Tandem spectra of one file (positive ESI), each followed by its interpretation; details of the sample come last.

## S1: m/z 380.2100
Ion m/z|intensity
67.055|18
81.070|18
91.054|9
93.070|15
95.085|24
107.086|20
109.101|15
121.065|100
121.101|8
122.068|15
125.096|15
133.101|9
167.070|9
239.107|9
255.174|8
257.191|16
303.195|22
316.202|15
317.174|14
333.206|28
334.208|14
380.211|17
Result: Low-mass fragments fit 133.101 C10H13+, 121.101 C9H13+, 109.101 C8H13+, 107.086 C8H11+, 95.085 C7H11+, 93.070 C7H9+, 91.054 C7H7+, 81.070 C6H9+, 67.055 C5H7+. No confident formula. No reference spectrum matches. Retention 4.3 min.

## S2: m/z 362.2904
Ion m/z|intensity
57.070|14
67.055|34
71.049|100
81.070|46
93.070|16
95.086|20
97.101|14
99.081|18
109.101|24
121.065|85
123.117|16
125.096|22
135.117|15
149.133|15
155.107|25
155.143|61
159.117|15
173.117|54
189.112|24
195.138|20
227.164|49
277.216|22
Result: Tentatively the lipid FA 19:1;O3 (C19H36O5, [M+NH4]+). Retention 4.3 min.
Fragment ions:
- 277.216 = C18H29O2+
- 195.138 = C12H19O2+
- 189.112 = C9H17O4+
- 173.117 = C9H17O3+
- 159.117 = C12H15+
- 155.143 = C10H19O+
- 155.107 = C9H15O2+
- 149.133 = C11H17+
- 135.117 = C10H15+
- 125.096 = C8H13O+
- 123.117 = C9H15+
- 121.065 = C8H9O+
- 109.101 = C8H13+
- 99.081 = C6H11O+
- 97.101 = C7H13+
- 95.086 = C7H11+
- 93.070 = C7H9+
- 81.070 = C6H9+
- 71.049 = C4H7O+
- 67.055 = C5H7+
- 57.070 = C4H9+

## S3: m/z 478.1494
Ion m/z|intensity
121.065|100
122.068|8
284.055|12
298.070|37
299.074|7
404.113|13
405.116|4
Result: Formula candidates: C18H28N3O10S+ 0.21. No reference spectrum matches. Retention 4.3 min.

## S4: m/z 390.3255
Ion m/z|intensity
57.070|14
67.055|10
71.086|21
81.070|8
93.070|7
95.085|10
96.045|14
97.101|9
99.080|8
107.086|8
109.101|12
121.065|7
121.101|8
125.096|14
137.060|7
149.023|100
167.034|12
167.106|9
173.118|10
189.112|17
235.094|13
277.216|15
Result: Low-mass fragments fit 173.118 C9H17O3+, 121.101 C9H13+, 109.101 C8H13+, 107.086 C8H11+, 97.101 C7H13+, 95.085 C7H11+, 93.070 C7H9+, 81.070 C6H9+, 71.086 C5H11+, 67.055 C5H7+, 57.070 C4H9+. No confident formula. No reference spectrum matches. Retention 4.3 min.

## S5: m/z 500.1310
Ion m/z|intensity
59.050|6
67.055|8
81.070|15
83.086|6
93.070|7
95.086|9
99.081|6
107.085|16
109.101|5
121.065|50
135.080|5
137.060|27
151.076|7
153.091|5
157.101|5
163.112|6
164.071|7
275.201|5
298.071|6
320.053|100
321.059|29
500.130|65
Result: Low-mass fragments fit 121.065 C8H9O+, 107.085 C8H11+, 99.081 C6H11O+, 95.086 C7H11+, 93.070 C7H9+, 83.086 C6H11+, 81.070 C6H9+, 67.055 C5H7+, 59.050 C3H7O+. Formula candidates: C21H27NO11P+ 0.14. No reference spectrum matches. Retention 4.3 min.

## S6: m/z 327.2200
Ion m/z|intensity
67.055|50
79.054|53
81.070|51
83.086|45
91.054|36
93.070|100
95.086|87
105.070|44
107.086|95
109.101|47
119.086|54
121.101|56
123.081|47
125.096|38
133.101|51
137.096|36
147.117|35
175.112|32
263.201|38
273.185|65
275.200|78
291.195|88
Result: Low-mass fragments fit 147.117 C11H15+, 133.101 C10H13+, 121.101 C9H13+, 119.086 C9H11+, 109.101 C8H13+, 107.086 C8H11+, 105.070 C8H9+, 95.086 C7H11+, 93.070 C7H9+, 91.054 C7H7+, 83.086 C6H11+, 81.070 C6H9+, 79.054 C6H7+, 67.055 C5H7+. Possible markers: 91.054 (benzyl or tropylium). No confident formula. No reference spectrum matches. Retention 4.3 min.

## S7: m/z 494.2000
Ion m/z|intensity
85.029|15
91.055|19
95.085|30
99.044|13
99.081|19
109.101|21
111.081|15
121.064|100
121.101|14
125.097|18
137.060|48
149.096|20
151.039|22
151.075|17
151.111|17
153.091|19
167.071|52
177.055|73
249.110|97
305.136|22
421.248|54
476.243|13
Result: Low-mass fragments fit 125.097 C8H13O+, 121.101 C9H13+, 109.101 C8H13+, 99.044 C5H7O2+, 95.085 C7H11+, 91.055 C7H7+, 85.029 C4H5O2+. Possible markers: 91.055 (benzyl or tropylium). Formula candidates: C22H33NNaO10+ 0.14. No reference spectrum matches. Retention 4.3 min.

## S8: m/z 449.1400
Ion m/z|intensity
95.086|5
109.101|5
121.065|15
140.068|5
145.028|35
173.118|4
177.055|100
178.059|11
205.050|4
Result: Formula candidates: C17H25N2O12+ 0.54. If right, neutral C17H24N2O12, [M+H]+. Assuming C17H25N2O12+: fragment formulas: 205.050 C11H9O4+, 177.055 C10H9O3+, 173.118 C9H17O3+, 145.028 C9H5O2+, 121.065 C8H9O+, 109.101 C8H13+, 95.086 C7H11+. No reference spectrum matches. Retention 4.4 min.

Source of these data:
Mass spectrometer: Q Exactive
Run details: run type: medium control; material: bedding
Data set: ONR RatStudy
